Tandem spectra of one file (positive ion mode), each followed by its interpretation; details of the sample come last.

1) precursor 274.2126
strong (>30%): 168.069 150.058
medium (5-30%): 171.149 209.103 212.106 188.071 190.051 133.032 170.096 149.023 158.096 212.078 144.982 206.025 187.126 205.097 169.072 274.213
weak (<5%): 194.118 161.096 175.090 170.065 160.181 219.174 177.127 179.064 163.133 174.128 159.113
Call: Ion formula C13H28N3O3+; adduct and structure open. This scan alone may not settle the call. Much of the strong signal is not assigned to this ion.

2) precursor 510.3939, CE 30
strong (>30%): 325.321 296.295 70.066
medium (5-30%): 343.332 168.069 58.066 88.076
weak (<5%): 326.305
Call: Small ions: 88.076 C4H10NO+, 70.066 C4H8N+. Commonly read as 70.066 (proline immonium), though other structures fit.

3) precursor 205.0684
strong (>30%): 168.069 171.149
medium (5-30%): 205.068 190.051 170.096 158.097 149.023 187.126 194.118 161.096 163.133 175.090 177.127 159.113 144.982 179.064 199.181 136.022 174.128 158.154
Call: Unassigned.

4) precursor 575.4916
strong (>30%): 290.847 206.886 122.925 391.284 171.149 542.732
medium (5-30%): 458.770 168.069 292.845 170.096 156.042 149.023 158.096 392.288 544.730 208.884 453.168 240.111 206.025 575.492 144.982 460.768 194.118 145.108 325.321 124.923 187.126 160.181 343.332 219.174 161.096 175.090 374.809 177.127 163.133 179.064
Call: Small ions: 171.149 C9H19N2O+, 170.096 C12H12N+, 163.133 C8H19O3+, 161.096 C11H13O+, 160.181 C8H22N3+, 158.096 C11H12N+, 149.023 C8H5O3+, 145.108 C5H13N4O+. Commonly read as 149.023 (phthalate), though other structures fit.

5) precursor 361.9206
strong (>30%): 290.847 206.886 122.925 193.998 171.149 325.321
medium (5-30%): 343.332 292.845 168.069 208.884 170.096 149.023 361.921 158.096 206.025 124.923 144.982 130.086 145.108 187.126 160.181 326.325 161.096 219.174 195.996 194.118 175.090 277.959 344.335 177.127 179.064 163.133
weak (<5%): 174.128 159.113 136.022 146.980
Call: Small ions: 161.096 C11H13O+, 160.181 C8H22N3+, 158.096 C11H12N+, 149.023 C8H5O3+, 145.108 C5H13N4O+, 130.086 C6H12NO2+.

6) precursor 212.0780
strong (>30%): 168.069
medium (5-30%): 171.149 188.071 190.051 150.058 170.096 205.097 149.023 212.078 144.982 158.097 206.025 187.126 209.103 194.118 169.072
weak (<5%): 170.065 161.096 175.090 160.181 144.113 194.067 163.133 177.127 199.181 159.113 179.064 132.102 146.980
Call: No annotation.

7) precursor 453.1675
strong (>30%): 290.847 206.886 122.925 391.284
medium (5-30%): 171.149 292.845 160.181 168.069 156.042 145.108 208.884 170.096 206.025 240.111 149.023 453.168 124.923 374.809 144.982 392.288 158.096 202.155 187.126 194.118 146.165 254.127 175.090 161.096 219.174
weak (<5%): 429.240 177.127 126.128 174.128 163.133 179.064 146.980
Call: Small ions: 171.149 C9H19N2O+, 170.096 C12H12N+, 161.096 C11H13O+, 160.181 C8H22N3+, 158.096 C11H12N+, 149.023 C8H5O3+, 146.165 C7H20N3+, 145.108 C5H13N4O+.

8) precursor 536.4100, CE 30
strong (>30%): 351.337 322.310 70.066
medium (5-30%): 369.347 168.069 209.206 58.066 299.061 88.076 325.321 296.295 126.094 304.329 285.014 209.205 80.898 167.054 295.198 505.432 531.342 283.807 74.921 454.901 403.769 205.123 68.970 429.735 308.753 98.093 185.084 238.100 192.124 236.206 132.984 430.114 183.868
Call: Small ions: 88.076 C4H10NO+, 70.066 C4H8N+. Commonly read as 70.066 (proline immonium), though other structures fit.

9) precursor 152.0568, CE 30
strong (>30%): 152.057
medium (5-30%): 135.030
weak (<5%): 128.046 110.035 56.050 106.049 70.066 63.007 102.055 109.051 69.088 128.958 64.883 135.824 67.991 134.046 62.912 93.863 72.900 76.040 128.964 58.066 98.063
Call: Ion formula C5H6N5O+; adduct and structure open. May be an in-source fragment.

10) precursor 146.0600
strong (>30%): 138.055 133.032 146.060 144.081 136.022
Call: Ion formula C9H8NO+; adduct and structure open. This scan alone may not settle the call. Much of the strong signal is not assigned to this ion.

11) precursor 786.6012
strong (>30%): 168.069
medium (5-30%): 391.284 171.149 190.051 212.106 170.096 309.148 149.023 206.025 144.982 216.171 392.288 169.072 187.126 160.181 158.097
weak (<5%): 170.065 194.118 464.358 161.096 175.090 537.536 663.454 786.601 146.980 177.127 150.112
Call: Ion formula C44H85NO8P+; adduct and structure open. This scan alone may not settle the call.

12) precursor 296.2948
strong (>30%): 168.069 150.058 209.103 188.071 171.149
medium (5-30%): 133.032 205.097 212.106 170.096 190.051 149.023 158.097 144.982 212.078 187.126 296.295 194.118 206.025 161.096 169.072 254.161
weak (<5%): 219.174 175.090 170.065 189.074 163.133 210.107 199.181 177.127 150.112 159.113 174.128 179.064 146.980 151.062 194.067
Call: Ion formula C19H38NO+; adduct and structure open. This scan alone may not settle the call. Much of the strong signal is not assigned to this ion.

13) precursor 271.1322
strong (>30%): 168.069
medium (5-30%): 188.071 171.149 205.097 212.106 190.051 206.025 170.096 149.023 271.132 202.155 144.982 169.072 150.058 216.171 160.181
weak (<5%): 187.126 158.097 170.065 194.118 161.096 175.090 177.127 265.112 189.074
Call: Small ions: 149.023 C8H5O3+.

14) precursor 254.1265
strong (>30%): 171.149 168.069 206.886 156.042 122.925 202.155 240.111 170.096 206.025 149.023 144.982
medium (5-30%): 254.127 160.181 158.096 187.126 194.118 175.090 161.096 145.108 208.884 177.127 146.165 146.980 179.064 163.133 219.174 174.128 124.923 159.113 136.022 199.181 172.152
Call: Small ions: 174.128 C12H16N+, 171.149 C9H19N2O+, 170.096 C12H12N+, 163.133 C8H19O3+, 161.096 C11H13O+, 159.113 C7H15N2O2+, 158.096 C11H12N+, 146.165 C7H20N3+, 145.108 C5H13N4O+.

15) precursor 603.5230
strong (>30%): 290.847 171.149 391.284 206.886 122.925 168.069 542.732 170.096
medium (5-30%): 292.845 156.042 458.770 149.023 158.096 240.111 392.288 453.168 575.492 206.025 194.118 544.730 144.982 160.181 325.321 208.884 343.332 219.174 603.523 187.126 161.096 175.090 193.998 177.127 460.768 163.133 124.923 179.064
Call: Small ions: 171.149 C9H19N2O+, 170.096 C12H12N+, 163.133 C8H19O3+, 161.096 C11H13O+, 160.181 C8H22N3+, 158.096 C11H12N+, 149.023 C8H5O3+. Commonly read as 149.023 (phthalate), though other structures fit.
